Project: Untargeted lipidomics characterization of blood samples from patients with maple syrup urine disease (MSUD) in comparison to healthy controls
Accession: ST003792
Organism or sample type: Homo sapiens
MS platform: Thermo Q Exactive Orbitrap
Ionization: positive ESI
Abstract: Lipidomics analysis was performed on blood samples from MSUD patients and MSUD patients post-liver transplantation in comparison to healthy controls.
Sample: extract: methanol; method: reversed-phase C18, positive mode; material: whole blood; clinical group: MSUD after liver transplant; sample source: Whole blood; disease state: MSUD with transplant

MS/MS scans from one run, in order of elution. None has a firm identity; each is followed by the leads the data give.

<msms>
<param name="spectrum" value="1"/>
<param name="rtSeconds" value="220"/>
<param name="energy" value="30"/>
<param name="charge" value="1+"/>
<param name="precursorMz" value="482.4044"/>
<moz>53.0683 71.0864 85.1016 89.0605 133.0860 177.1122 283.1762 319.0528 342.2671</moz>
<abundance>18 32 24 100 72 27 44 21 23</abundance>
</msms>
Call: C25H56NO7+; most likely C25H52O7 as [M+NH4]+. No structure assigned. Likely class: Organooxygen compounds. Estimated probability 0.89.
Chance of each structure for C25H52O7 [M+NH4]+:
- 28% CCCCCCCCCCCCCOCCOCCOCCOCCOCCOCCO
- 6% CCCCCCCCCCCC(C)OCCOCCOCCOCCOCCOCCO (in silico)
- 66% not listed
Annotated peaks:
- 71.0864 = C5H11+
- 85.1016 = C6H13+
- 283.1762 = C12H27O7+

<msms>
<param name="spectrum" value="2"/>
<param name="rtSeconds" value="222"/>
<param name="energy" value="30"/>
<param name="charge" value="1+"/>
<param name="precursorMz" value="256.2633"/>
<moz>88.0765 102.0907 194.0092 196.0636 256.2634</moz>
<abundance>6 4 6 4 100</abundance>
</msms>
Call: Ion formula C16H34NO+; adduct and structure open. A better scan would help confirm this.

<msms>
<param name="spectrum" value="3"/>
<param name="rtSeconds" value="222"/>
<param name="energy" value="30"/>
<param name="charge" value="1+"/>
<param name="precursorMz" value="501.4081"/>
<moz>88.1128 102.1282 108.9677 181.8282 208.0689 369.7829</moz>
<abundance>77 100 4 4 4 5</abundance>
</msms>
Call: No confident formula. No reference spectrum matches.

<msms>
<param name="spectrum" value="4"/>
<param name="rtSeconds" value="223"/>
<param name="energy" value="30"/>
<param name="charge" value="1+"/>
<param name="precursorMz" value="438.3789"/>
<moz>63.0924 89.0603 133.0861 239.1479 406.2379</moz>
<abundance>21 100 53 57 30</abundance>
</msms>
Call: C23H52NO6+; most likely C23H48O6 as [M+NH4]+. No structure assigned. Likely class: Organooxygen compounds. A better scan would help confirm this. Estimated probability 0.92.
Chance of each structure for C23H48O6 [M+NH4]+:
- 30% 2-[2-[2-[2-(2-tridecoxyethoxy)ethoxy]ethoxy]ethoxy]ethanol, CCCCCCCCCCCCCOCCOCCOCCOCCOCCO
- 70% not listed

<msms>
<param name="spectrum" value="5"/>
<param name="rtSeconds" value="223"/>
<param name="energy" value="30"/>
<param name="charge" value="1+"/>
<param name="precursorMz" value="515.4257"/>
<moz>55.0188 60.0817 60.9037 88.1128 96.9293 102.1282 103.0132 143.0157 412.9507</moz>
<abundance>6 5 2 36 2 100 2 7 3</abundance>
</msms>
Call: No confident formula. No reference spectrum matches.

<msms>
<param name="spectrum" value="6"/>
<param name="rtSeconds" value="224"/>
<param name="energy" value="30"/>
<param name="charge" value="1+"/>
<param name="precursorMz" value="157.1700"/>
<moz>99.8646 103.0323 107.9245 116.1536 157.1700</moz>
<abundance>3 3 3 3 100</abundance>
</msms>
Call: Tentative composition C9H21N2+. A better scan would help confirm this.

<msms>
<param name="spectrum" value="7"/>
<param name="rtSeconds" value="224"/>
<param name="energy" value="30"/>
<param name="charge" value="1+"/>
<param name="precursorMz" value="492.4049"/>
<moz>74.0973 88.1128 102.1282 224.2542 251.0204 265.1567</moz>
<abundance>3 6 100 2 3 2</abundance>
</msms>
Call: Tentative composition C30H54NO4+. A better scan would help confirm this. Estimated probability 0.71.
Annotated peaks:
- 88.1128 = C5H14N+
- 102.1282 = C6H16N+

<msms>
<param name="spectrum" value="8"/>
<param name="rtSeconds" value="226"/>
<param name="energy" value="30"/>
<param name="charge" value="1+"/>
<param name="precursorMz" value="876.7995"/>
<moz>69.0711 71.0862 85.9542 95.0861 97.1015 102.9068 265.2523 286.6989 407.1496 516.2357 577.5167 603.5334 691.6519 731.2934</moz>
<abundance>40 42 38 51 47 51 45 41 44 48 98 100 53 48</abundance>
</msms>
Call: Ion formula C55H106NO6+; adduct and structure open.

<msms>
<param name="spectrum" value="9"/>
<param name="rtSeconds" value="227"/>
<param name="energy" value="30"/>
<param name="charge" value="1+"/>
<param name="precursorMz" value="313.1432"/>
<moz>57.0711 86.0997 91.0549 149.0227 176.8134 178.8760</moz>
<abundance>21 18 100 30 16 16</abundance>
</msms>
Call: Likely Benzyl butyl phthalate, CCCCOC(=O)c1ccccc1C(=O)OCc1ccccc1 or a close isomer (C19H20O4, [M+H]+). Likely class: Benzene and substituted derivatives. A better scan would help confirm this. Estimated probability 0.80.
Chance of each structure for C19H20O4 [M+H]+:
- 80% Benzyl butyl phthalate, CCCCOC(=O)c1ccccc1C(=O)OCc1ccccc1
- 20% not listed
Annotated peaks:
- 57.0711 = C4H9+
- 91.0549 = C7H7+

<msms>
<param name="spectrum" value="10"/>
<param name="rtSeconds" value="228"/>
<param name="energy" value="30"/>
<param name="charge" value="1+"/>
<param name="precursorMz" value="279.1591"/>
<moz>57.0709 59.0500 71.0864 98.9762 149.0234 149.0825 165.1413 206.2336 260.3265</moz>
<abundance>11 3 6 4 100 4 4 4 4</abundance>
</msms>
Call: C16H23O4+; most likely C16H22O4 as [M+H]+. No structure assigned. Likely class: Benzene and substituted derivatives. Estimated probability 0.96.
Chance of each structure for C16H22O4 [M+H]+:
- 30% MEHP, CCCCC(CC)COC(=O)c1ccccc1C(=O)O
- 8% Dibutyl phthalate, CCCCOC(=O)c1ccccc1C(=O)OCCCC
- 6% Octyl hydrogen phthalate, CCCCCCCCOC(=O)c1ccccc1C(=O)O
- 4% Diisobutyl phthalate, CC(C)COC(=O)c1ccccc1C(=O)OCC(C)C
- 52% not listed
Annotated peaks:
- 57.0709 = C4H9+
- 71.0864 = C5H11+
- 149.0234 = C8H5O3+

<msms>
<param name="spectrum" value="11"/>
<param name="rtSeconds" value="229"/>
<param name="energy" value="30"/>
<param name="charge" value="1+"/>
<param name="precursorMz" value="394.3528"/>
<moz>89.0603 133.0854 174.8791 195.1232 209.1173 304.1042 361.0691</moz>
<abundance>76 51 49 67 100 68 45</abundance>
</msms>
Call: Tentative composition C21H48NO5+. The call may need more than this one scan.

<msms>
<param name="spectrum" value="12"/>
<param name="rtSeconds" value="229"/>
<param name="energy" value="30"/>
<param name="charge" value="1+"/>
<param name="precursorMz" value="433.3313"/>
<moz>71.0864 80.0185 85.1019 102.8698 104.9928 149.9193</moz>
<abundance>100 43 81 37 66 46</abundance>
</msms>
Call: Tentative composition C27H45O4+. Some main peaks are unassigned, so the spectrum may be mixed.

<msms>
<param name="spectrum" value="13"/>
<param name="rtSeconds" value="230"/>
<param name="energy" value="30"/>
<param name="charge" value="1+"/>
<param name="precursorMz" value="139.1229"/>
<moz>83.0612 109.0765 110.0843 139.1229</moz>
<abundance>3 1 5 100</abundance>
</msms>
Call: C8H15N2+; most likely C8H14N2 as [M+H]+. No structure assigned. Estimated probability 0.81.
Annotated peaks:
- 83.0612 = C4H7N2+ (C4H8 lost)
- 109.0765 = C6H9N2+ (C2H6 lost)
- 139.1229 = C8H15N2+ precursor

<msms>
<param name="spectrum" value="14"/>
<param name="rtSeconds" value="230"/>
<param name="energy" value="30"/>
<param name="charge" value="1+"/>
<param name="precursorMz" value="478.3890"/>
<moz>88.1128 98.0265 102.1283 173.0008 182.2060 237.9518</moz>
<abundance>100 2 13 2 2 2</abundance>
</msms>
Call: Tentative composition C29H52NO4+. Likely class: Steroids and steroid derivatives. Estimated probability 0.65.
Annotated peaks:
- 88.1128 = C5H14N+
- 102.1283 = C6H16N+

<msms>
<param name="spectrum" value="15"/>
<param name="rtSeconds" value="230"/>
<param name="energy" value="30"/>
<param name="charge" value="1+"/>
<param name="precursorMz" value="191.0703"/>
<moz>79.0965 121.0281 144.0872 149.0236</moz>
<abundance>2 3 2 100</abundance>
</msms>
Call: Tentative composition C11H11O3+. Estimated probability 0.88.
Chance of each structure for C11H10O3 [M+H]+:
- 24% 2-methyl-4-oxo-2,3-dihydrochromene-6-carbaldehyde, CC1CC(=O)c2cc(C=O)ccc2O1
- 76% not listed
Annotated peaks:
- 149.0236 = C8H5O3+ (C3H6 lost)

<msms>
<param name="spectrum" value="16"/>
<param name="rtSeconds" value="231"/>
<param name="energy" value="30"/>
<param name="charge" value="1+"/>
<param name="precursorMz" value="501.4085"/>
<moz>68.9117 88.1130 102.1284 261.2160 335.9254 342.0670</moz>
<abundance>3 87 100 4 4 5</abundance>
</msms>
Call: Tentative formulas, best first: C28H57N2O3S+, score 0.16. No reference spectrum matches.

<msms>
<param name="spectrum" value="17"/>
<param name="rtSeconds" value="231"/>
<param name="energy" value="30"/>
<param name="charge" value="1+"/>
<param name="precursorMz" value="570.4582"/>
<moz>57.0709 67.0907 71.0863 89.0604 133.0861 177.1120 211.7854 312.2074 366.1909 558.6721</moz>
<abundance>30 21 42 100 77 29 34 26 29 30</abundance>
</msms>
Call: C29H64NO9+; most likely C29H60O9 as [M+NH4]+. No structure assigned. A better scan would help confirm this. Estimated probability 0.91.
Chance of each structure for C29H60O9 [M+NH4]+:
- 19% CCCCCCCCCCCCCOCCOCCOCCOCCOCCOCCOCCOCCO
- 3% CCCCCCCCCCCCOCC(C)OCCOCCOCCOCCOCCOCCOCCO
- 3% CC(C)CCCCCCCCCCOCCOCCOCCOCCOCCOCCOCCOCCO
- 75% not listed
Annotated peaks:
- 57.0709 = C4H9+
- 71.0863 = C5H11+
- 89.0604 = C4H9O2+
- 133.0861 = C6H13O3+

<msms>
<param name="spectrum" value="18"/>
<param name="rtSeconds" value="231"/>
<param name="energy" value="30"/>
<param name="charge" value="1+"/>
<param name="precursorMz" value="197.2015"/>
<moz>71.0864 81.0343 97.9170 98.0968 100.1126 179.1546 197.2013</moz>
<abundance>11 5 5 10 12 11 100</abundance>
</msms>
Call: Tentative composition C12H25N2+. Estimated probability 0.82.
Annotated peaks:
- 71.0864 = C5H11+
- 98.0968 = C6H12N+ (C6H13N lost)
- 100.1126 = C6H14N+ (C6H11N lost)
- 197.2013 = C12H25N2+ precursor

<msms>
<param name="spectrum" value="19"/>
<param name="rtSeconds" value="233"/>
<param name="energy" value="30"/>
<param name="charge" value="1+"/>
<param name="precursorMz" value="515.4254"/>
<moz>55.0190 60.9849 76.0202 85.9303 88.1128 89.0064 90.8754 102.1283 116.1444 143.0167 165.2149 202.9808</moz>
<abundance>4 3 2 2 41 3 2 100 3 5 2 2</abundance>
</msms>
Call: Tentative formulas, best first: C29H59N2O3S+, score 0.13. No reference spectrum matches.

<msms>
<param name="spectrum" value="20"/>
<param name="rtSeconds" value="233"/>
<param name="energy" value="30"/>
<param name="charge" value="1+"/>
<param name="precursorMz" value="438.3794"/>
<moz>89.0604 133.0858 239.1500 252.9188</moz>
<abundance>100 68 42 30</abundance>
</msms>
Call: C23H52NO6+; most likely C23H48O6 as [M+NH4]+. No structure assigned. Likely class: Organooxygen compounds. A better scan would help confirm this. Estimated probability 0.88.
Chance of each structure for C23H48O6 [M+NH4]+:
- 15% 2-[2-[2-[2-(2-tridecoxyethoxy)ethoxy]ethoxy]ethoxy]ethanol, CCCCCCCCCCCCCOCCOCCOCCOCCOCCO
- 11% CCCCCCCCCCCC(C)OCCOCCOCCOCCOCCO (in silico)
- 74% not listed
Annotated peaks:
- 239.1500 = C10H23O6+

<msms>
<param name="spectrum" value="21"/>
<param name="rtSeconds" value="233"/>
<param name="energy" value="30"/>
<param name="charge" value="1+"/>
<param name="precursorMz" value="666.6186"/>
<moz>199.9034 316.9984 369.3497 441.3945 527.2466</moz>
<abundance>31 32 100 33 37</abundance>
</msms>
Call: Tentative composition C45H80NO2+.

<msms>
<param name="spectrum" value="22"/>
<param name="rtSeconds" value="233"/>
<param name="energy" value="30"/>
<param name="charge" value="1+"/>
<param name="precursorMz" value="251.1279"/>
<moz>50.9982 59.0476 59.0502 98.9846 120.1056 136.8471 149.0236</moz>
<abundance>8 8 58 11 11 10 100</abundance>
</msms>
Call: C14H19O4+; most likely C14H18O4 as [M+H]+. No structure assigned. Likely class: Benzene and substituted derivatives. A better scan would help confirm this. Estimated probability 0.93. The spectrum may be mixed.
Chance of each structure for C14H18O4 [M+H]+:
- 13% Dipropyl phthalate, CCCOC(=O)c1ccccc1C(=O)OCCC
- 6% 2-O-butyl 1-O-ethyl benzene-1,2-dicarboxylate, CCCCOC(=O)c1ccccc1C(=O)OCC
- 3% Diisopropyl phthalate, CC(C)OC(=O)c1ccccc1C(=O)OC(C)C
- 78% not listed
Annotated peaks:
- 59.0502 = C3H7O+
- 149.0236 = C8H5O3+

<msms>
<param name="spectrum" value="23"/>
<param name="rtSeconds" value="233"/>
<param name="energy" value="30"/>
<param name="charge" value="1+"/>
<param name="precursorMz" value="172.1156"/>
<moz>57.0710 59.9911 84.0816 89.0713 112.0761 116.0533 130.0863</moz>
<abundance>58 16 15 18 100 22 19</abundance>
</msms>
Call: Tentative composition C9H18NS+. The call may need more than this one scan. The spectrum may be mixed.

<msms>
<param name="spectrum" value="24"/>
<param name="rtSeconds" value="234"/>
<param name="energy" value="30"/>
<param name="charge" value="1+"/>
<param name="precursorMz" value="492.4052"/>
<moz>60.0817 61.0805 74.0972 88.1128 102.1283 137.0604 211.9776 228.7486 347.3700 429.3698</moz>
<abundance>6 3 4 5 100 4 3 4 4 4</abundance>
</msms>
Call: Tentative composition C30H54NO4+. A better scan would help confirm this. Estimated probability 0.71.
Annotated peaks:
- 60.0817 = C3H10N+
- 74.0972 = C4H12N+
- 88.1128 = C5H14N+
- 102.1283 = C6H16N+
- 137.0604 = C8H9O2+
- 347.3700 = C25H47+

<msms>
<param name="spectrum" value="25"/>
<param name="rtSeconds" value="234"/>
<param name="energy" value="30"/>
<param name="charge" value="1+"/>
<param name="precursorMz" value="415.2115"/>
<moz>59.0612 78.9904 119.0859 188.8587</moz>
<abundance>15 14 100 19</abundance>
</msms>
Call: Tentatively Schizandrin, COc1cc2c(c(OC)c1OC)-c1c(cc(OC)c(OC)c1OC)CC(C)(O)C(C)C2 or a related isomer (C24H32O7, [M+H-H2O]+). Estimated probability 0.52.
Chance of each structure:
- 34% Schizandrin, COc1cc2c(c(OC)c1OC)-c1c(cc(OC)c(OC)c1OC)CC(C)(O)C(C)C2 as [M+H-H2O]+
- 5% Dimethyldibenzylidene sorbitol, Cc1ccc(C2OC3COC(c4ccc(C)c(C)c4)OC3C(C(O)CO)O2)cc1C as [M+H]+
- 61% not listed
Annotated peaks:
- 119.0859 = C9H11+

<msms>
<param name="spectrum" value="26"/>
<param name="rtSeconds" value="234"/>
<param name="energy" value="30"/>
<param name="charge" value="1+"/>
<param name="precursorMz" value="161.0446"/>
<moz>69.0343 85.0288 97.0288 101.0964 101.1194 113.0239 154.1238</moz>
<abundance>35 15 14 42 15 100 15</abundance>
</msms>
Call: Tentative composition C6H9O5+. Estimated probability 0.88.
Chance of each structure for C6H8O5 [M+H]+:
- 13% 2-(1,2-dihydroxyethyl)-4-hydroxy-2H-furan-5-one, O=C1OC(C(O)CO)C=C1O
- 5% 2-[(1S)-1,2-dihydroxyethyl]-3-hydroxy-2H-furan-5-one, O=C1C=C(O)C(C(O)CO)O1
- 82% not listed
Annotated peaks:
- 69.0343 = C4H5O+ (C2H4O4 lost)
- 85.0288 = C4H5O2+ (C2H4O3 lost)
- 97.0288 = C5H5O2+ (CH2O2 + H2O lost)
- 113.0239 = C5H5O3+ (CH4O2 lost)

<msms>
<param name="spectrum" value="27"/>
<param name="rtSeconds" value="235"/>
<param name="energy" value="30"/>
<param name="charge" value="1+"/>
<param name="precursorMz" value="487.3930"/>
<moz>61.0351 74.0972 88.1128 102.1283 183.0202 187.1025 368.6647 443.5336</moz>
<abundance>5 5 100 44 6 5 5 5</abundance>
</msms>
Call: Tentative formulas, best first: C27H55N2O3S+, score 0.19. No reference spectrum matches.

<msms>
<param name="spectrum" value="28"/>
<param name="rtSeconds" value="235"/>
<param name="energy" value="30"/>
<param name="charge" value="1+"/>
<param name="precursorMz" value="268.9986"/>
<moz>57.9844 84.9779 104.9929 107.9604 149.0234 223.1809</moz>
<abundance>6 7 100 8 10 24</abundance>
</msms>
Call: Probably not a sample metabolite as such: salt cluster ion, C6H9O6Na4+. A better scan would help confirm this. Estimated probability 0.95. The spectrum may be mixed.

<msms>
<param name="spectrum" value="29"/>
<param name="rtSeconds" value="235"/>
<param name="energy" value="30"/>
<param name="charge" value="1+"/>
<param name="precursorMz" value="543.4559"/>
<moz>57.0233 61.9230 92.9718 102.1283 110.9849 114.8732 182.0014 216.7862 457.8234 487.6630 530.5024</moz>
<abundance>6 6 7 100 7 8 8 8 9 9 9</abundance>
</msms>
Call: Tentative composition C27H63N2O8+. Another ion of the same compound would help confirm this. Estimated probability 0.79.
Annotated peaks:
- 102.1283 = C6H16N+
